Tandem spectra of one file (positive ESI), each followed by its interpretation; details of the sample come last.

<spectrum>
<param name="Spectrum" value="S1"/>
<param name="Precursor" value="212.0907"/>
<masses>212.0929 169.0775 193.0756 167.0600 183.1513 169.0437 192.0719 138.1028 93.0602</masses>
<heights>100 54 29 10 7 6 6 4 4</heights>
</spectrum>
Reads as calcium adduct ion (CaC10H20S+). tR 258 s.

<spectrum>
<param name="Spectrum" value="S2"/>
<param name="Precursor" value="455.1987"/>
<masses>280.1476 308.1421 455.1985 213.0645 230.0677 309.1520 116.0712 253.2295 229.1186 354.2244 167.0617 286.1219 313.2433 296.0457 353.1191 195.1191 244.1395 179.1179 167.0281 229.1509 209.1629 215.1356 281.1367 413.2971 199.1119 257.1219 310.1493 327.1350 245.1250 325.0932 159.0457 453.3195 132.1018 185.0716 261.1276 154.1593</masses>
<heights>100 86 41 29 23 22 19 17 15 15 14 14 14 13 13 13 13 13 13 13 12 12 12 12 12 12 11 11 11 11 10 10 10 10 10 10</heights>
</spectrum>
Low-mass fragments fit 154.1593 C10H20N+, 116.0712 C5H10NO2+. No confident formula. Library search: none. tR 280 s.

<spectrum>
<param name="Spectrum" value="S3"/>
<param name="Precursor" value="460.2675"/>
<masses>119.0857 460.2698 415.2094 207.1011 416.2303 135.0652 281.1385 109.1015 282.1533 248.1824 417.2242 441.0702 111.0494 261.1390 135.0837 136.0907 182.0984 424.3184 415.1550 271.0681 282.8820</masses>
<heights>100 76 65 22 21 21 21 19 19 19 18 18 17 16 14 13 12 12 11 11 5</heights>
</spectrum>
Precursor loses C2H7N to 415.2094. Low-mass fragments fit 109.1015 C8H13+. No confident formula. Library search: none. tR 314 s.

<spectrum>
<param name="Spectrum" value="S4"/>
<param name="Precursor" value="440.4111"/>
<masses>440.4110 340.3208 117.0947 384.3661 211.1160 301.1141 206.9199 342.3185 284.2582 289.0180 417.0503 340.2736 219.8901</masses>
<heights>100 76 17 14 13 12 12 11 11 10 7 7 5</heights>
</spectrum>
Formula candidates: C27H54NO3+ (score 0.52, explains 43%). Top candidate: [M+H]+ of C27H53NO3. Assuming C27H54NO3+: fragment formulas: 342.3185 C24H40N+, 340.3208 C21H42NO2+, 284.2582 C17H34NO2+. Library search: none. tR 388 s.

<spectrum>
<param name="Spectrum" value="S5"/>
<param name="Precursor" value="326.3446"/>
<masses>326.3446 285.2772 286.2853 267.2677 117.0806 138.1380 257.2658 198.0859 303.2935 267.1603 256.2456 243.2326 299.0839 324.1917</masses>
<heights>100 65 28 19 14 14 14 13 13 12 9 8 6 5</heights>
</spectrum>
Best ion formula, uncertain: C21H44NO+. This scan alone may not settle the call. Much of the strong signal is not assigned to this ion. tR 494 s.

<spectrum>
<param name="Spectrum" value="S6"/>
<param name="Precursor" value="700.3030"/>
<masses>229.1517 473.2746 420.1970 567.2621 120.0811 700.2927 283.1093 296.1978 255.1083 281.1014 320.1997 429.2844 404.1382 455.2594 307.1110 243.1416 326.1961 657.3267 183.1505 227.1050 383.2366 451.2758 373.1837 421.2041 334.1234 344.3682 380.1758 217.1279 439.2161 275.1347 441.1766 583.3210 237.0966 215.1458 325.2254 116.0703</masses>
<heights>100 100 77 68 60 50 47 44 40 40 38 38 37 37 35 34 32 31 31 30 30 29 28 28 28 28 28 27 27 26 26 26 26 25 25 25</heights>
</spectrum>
Low-mass fragments fit 120.0811 C8H10N+, 116.0703 C5H10NO2+. No confident formula. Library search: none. tR 251 s.

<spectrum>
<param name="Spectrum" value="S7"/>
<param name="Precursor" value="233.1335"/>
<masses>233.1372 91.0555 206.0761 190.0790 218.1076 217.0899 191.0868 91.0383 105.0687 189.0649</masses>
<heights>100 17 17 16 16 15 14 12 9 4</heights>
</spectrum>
Precursor loses C3H6 to 191.0868. No confident formula. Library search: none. tR 244 s.

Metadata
Organism or sample type: Staphylococcus epidermidis
Mass spectrometer: maXis
Medium: Tryptic Soy Broth
Material: bacterial culture supernatant extract
Extract: methanol
Setting: healthy human skin isolate
Study: Staphylococcus healthy skin isolates
